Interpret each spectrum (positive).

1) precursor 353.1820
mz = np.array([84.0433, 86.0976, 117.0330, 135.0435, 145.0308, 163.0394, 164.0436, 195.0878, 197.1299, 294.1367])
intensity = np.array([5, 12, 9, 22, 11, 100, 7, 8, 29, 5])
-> Best ion formula, uncertain: C16H25N4O5+. Another ion of the same compound would help confirm this. (p = 0.71). Elutes at 2.6 min.
Annotated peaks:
m/z 117.0330 C8H5O+
m/z 135.0435 C8H7O2+
m/z 163.0394 C9H7O3+
m/z 195.0878 C8H11N4O2+

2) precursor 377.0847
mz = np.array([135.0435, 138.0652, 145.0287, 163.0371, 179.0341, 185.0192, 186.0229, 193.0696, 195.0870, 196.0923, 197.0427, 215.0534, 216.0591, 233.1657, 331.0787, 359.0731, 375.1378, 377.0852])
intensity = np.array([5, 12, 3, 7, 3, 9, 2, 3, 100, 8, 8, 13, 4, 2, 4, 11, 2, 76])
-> Ion formula C16H18NaO9+; adduct and structure open. Elutes at 2.1 min.

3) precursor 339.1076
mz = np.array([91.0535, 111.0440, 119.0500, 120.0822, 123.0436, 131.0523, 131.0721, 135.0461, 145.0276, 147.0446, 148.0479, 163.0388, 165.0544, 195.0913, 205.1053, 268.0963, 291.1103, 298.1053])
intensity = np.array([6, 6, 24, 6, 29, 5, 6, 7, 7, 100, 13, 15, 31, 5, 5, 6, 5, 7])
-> Likely formula C16H18O8 ([M+H]+, ion C16H19O8+). A better scan would help confirm this. (p = 0.82). Elutes at 2.9 min.
Annotated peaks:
m/z 91.0535 C7H7+
m/z 111.0440 C6H7O2+
m/z 119.0500 C8H7O+
m/z 123.0436 C7H7O2+
m/z 145.0276 C9H5O2+
m/z 147.0446 C9H7O2+
m/z 163.0388 C9H7O3+
m/z 165.0544 C9H9O3+

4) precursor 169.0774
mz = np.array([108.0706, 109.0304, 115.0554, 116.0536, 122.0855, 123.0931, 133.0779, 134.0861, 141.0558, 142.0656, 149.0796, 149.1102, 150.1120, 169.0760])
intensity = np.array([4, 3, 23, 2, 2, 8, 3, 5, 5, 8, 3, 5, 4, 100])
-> Precursor loses HCN to 142.0656. Fragments with one fitting formula: 142.0656 C10H8N+. Elutes at 3.0 min.

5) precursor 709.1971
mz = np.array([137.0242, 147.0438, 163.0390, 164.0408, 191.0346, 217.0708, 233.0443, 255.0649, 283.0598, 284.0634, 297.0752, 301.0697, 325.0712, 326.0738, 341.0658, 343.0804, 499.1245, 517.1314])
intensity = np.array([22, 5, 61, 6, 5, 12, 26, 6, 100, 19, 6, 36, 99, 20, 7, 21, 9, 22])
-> Likely formula C32H36O18 ([M+H]+, ion C32H37O18+). (p = 0.84). Elutes at 3.0 min.
Annotated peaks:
m/z 137.0242 C7H5O3+
m/z 147.0438 C9H7O2+
m/z 163.0390 C9H7O3+
m/z 191.0346 C10H7O4+
m/z 217.0708 C9H13O6+
m/z 233.0443 C12H9O5+
m/z 255.0649 C15H11O4+
m/z 283.0598 C16H11O5+
m/z 297.0752 C17H13O5+
m/z 301.0697 C16H13O6+
m/z 325.0712 C18H13O6+
m/z 341.0658 C18H13O7+
m/z 343.0804 C18H15O7+
m/z 499.1245 C25H23O11+

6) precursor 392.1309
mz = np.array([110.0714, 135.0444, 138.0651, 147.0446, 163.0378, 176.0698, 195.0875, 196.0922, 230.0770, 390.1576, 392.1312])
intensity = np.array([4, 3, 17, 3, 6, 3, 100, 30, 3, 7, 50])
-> Likely formula C17H23NO8 ([M+Na]+, ion C17H23NNaO8+). Another ion of the same compound would help confirm this. (p = 0.71). Elutes at 2.0 min.

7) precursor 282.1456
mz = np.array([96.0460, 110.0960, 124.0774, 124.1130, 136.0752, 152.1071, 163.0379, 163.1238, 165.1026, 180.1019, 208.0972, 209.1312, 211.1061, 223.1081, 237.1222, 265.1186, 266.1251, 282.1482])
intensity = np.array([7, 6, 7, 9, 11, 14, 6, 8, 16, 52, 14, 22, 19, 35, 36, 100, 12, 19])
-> Best ion formula, uncertain: C13H20N3O4+. (p = 0.82). Elutes at 2.3 min.
Annotated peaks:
m/z 110.0960 C7H12N+
m/z 124.1130 C8H14N+
m/z 136.0752 C8H10NO+
m/z 152.1071 C9H14NO+
m/z 163.1238 C10H15N2+
m/z 165.1026 C9H13N2O+
m/z 180.1019 C10H14NO2+
m/z 208.0972 C11H14NO3+
m/z 223.1081 C11H15N2O3+
m/z 265.1186 C13H17N2O4+
m/z 282.1482 precursor

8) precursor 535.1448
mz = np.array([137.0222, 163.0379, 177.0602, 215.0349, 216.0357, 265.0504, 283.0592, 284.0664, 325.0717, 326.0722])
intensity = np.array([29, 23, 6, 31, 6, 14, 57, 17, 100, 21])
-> Best ion formula, uncertain: C25H27O13+. (p = 0.73). Elutes at 2.0 min.
Annotated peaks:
m/z 215.0349 C12H7O4+
m/z 265.0504 C16H9O4+
m/z 283.0592 C16H11O5+
m/z 325.0717 C18H13O6+

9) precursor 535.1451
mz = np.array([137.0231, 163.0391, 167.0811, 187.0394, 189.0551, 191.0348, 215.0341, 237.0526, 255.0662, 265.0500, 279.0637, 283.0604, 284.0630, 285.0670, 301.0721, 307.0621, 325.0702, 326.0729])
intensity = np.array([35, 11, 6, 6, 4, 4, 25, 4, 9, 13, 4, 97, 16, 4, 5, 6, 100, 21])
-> Best ion formula, uncertain: C25H27O13+. (p = 0.73). Elutes at 3.0 min.
Annotated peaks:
m/z 137.0231 C7H5O3+
m/z 163.0391 C9H7O3+
m/z 187.0394 C11H7O3+
m/z 189.0551 C11H9O3+
m/z 215.0341 C12H7O4+
m/z 255.0662 C15H11O4+
m/z 265.0500 C16H9O4+
m/z 283.0604 C16H11O5+
m/z 325.0702 C18H13O6+

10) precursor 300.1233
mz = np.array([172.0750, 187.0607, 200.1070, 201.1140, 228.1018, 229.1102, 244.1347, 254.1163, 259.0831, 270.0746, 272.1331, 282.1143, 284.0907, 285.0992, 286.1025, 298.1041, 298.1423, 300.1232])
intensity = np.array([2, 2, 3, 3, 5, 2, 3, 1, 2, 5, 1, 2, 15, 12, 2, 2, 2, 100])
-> Likely formula C17H17NO4 ([M+H]+, ion C17H18NO4+). Elutes at 3.0 min.

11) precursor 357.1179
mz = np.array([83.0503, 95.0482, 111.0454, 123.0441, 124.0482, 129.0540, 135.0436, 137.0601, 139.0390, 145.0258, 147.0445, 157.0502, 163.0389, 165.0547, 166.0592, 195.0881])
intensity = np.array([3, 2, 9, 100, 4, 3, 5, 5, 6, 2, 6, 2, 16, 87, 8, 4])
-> [M+H]+ of C16H20O9; a weak lead is O=C(CCc1ccc(O)c(O)c1)OC1CC(O)(C(=O)O)CC(O)C1O or something close to it. Class: Organooxygen compounds. (p = 0.51). Elutes at 1.9 min.
Annotated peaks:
m/z 123.0441 C7H7O2+
m/z 135.0436 C8H7O2+
m/z 137.0601 C8H9O2+
m/z 139.0390 C7H7O3+
m/z 147.0445 C9H7O2+
m/z 163.0389 C9H7O3+
m/z 165.0547 C9H9O3+
Ranked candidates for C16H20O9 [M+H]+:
0.36 O=C(CCc1ccc(O)c(O)c1)OC1CC(O)(C(=O)O)CC(O)C1O
0.03 O=C(CCc1ccc(O)c(O)c1)OC1C(O)CC(O)(C(=O)O)CC1O (in silico)
0.61 not listed

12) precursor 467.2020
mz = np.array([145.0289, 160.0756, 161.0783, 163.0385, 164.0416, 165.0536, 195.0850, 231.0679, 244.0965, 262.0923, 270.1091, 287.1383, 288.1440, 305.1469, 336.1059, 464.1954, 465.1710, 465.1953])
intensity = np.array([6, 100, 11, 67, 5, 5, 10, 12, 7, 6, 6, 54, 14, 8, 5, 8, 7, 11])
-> Likely formula C22H30N2O9 ([M+H]+, ion C22H31N2O9+). (p = 0.78). Elutes at 2.9 min.
Annotated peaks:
m/z 145.0289 C9H5O2+
m/z 160.0756 C10H10NO+
m/z 163.0385 C9H7O3+
m/z 231.0679 C16H9NO+•
m/z 244.0965 C14H14NO3+
m/z 262.0923 C10H16NO7+
m/z 287.1383 C16H19N2O3+
Ranked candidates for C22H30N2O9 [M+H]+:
0.14 O=C(CCCCC(=O)OC1OC(CO)C(O)C(O)C1O)NCCc1c[nH]c2ccc(O)cc12 (in silico)
0.04 O=C(O)CCCCC(=O)NCCc1c[nH]c2ccc(OC3OC(CO)C(O)C(O)C3O)cc12 (in silico)
0.82 not listed

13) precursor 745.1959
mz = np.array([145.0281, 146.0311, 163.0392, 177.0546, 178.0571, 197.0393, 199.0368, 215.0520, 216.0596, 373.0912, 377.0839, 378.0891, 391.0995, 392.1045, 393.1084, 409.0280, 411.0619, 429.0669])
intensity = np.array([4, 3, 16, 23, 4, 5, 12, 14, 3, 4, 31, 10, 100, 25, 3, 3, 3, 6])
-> Likely formula C33H38O18 ([M+Na]+, ion C33H38NaO18+). Class: Organooxygen compounds. (p = 0.90). Elutes at 2.3 min.
Annotated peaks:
m/z 163.0392 C9H7O3+
m/z 177.0546 C10H9O3+
m/z 199.0368 C10H8NaO3+
m/z 215.0520 C7H12NaO6+
m/z 373.0912 C19H17O8+
m/z 377.0839 C16H18NaO9+
m/z 391.0995 C17H20NaO9+
m/z 429.0669 C17H17O13+

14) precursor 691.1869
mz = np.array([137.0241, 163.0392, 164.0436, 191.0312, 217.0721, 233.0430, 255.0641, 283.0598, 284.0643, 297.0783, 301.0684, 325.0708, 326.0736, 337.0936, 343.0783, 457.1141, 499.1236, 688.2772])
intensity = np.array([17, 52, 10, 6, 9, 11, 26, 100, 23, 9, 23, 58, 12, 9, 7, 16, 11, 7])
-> Best ion formula, uncertain: C32H35O17+. (p = 0.80). Elutes at 3.1 min.
Annotated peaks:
m/z 137.0241 C7H5O3+
m/z 163.0392 C9H7O3+
m/z 283.0598 C16H11O5+
m/z 325.0708 C18H13O6+
m/z 457.1141 C23H21O10+
m/z 499.1236 C25H23O11+

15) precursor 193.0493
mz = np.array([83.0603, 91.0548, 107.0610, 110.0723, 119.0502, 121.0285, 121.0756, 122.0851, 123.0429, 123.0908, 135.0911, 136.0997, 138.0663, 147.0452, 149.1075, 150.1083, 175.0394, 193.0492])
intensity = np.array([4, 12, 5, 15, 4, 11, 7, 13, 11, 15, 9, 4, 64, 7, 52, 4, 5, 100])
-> Likely formula C10H8O4 ([M+H]+, ion C10H9O4+). Some main peaks are unassigned, so the spectrum may be mixed. Elutes at 3.2 min.

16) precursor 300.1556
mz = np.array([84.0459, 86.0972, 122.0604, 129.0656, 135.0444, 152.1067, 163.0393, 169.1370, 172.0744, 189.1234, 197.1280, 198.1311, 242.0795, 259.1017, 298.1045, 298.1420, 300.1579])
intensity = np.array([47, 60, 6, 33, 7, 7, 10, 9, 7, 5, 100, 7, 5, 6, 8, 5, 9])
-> Best ion formula, uncertain: C13H22N3O5+. (p = 0.66). Elutes at 1.7 min.
Annotated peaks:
m/z 86.0972 C5H12N+
m/z 122.0604 C7H8NO+
m/z 129.0656 C5H9N2O2+
m/z 135.0444 C8H7O2+
m/z 152.1067 C9H14NO+
m/z 163.0393 C9H7O3+
m/z 189.1234 C8H17N2O3+
m/z 197.1280 C10H17N2O2+
m/z 300.1579 precursor

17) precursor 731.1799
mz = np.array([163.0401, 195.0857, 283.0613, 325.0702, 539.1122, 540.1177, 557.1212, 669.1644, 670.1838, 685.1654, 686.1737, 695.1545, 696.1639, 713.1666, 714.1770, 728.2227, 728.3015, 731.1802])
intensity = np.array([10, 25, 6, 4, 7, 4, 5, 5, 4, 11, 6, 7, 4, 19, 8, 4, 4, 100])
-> Likely formula C32H36O18 ([M+Na]+, ion C32H36NaO18+). Elutes at 2.8 min.

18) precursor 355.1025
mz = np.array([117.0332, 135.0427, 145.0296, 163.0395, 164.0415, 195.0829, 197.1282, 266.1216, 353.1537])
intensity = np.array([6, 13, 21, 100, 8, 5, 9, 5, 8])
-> Likely formula C16H18O9 ([M+H]+, ion C16H19O9+). A better scan would help confirm this. (p = 0.87). Elutes at 2.6 min.
Annotated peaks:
m/z 117.0332 C8H5O+
m/z 163.0395 C9H7O3+

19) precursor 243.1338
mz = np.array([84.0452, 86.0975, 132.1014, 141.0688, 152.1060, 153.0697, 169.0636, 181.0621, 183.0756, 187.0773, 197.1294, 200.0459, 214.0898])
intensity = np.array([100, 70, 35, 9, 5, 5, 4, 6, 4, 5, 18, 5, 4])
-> Ion formula C11H19N2O4+; adduct and structure open. Class: Carboxylic acids and derivatives. A better scan would help confirm this. (p = 0.94). Elutes at 2.9 min.
Annotated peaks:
m/z 84.0452 C4H6NO+
m/z 132.1014 C6H14NO2+
m/z 197.1294 C10H17N2O2+
Ranked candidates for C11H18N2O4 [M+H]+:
0.18 Pyroglutamylleucine, CC(C)CC(NC(=O)C1CCC(=O)N1)C(=O)O
0.05 PyroglutamylIsoleucine, CCC(C)C(NC(=O)C1CCC(=O)N1)C(=O)O
0.77 not listed

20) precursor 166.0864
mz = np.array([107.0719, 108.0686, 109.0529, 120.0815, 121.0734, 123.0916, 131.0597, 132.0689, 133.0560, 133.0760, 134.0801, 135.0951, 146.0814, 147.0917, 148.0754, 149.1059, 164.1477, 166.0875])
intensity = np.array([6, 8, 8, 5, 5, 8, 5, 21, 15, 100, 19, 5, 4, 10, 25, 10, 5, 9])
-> Likely formula C9H11NO2 ([M+H]+, ion C9H12NO2+). Some main peaks are unassigned, so the spectrum may be mixed. Elutes at 3.0 min.

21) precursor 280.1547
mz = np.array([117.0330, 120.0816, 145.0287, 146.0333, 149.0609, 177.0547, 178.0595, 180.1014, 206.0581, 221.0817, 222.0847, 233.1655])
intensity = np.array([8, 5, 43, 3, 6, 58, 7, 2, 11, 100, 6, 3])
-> Likely Feruloylcholine, COc1cc(C=CC(=O)OCC[N+](C)(C)C)ccc1O (C15H22NO4, [M]+). Class: Cinnamic acids and derivatives. (p = 0.77). Elutes at 2.8 min.
Annotated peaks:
m/z 117.0330 C8H5O+
m/z 120.0816 C8H10N+
m/z 145.0287 C9H5O2+
m/z 177.0547 C10H9O3+ feruloyl acylium
m/z 206.0581 C11H10O4+•
m/z 221.0817 C12H13O4+
Ranked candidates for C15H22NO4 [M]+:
0.77 Feruloylcholine, COc1cc(C=CC(=O)OCC[N+](C)(C)C)ccc1O
0.05 COc1ccc(C=CC(=O)OCC[N+](C)(C)C)cc1O
0.18 not listed

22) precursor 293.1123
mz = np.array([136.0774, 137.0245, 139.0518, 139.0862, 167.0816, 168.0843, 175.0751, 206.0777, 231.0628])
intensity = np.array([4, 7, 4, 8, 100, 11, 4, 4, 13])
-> Fragments with one fitting formula: 167.0816 C8H11N2O2+, 139.0862 C7H11N2O+. Candidate ion formulas, none certain: C14H17N2O5+, score 0.10. Elutes at 1.7 min.

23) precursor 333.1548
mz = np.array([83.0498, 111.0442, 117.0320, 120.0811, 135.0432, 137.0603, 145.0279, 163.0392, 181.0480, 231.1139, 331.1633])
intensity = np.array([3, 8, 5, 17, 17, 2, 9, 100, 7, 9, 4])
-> Fragments with one fitting formula: 120.0811 C8H10N+, 111.0442 C6H7O2+. Elutes at 2.8 min.

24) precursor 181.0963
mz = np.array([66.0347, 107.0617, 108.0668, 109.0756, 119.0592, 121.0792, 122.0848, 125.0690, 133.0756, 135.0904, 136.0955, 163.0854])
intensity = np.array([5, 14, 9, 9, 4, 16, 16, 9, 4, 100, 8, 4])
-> Precursor loses CH2O2 to 135.0904. Fragments with one fitting formula: 109.0756 C6H9N2+. Elutes at 2.6 min.

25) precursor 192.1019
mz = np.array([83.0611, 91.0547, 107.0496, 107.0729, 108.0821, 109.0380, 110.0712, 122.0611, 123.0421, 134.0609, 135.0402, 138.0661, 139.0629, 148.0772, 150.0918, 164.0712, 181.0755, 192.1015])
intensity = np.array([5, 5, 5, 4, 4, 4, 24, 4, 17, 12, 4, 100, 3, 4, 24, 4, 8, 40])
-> Ion formula C11H14NO2+; adduct and structure open. A better scan would help confirm this. Elutes at 2.7 min.

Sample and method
Source given for the study: food metagenome
Acquired on: maXis
Extract: ethanol
Method: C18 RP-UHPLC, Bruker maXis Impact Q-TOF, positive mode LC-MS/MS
Material: food and beverage
Data set: Global Foodomics dataset 3500
